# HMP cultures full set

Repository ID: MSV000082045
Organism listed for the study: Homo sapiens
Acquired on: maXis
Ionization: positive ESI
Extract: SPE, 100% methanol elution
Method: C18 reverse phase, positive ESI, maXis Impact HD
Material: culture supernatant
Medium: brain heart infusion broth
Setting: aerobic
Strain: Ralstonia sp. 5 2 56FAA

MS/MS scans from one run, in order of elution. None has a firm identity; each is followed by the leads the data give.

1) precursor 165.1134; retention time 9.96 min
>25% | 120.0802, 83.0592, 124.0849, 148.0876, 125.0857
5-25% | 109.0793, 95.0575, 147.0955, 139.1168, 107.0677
The ion at 83.0592 would be the monomer if this is a proton-bound dimer. Mass differences fit NH3 to 148.0876. Low-mass fragments fit 120.0802 C8H10N+. Commonly read as 120.0802 (phenylalanine immonium), though other structures fit. Formula: undetermined. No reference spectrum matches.

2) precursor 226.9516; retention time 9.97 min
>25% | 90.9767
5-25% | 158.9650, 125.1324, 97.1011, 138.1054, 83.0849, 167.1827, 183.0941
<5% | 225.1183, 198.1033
Likely salt cluster ion: C3HO4F3Na3+. A better scan would help confirm this.

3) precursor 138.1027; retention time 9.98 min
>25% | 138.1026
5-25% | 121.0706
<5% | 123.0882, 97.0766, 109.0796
Composition C7H12N3+; not identified further.

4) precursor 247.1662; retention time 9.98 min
>25% | 124.0873 [C6H10N3+]
5-25% | 125.0880, 148.0855 [C8H10N3+ (C4H9N3 lost)], 165.1117 [C8H13N4+ (C4H6N2 lost)], 107.9677
<5% | 80.9466, 150.1050, 189.1065, 147.0938, 148.0705
Composition C12H19N6+; not identified further. A better scan would help confirm this.

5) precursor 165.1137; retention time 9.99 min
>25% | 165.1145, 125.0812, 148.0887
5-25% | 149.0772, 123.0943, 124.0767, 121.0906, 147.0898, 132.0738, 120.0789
Composition C8H13N4+; not identified further. A better scan would help confirm this.
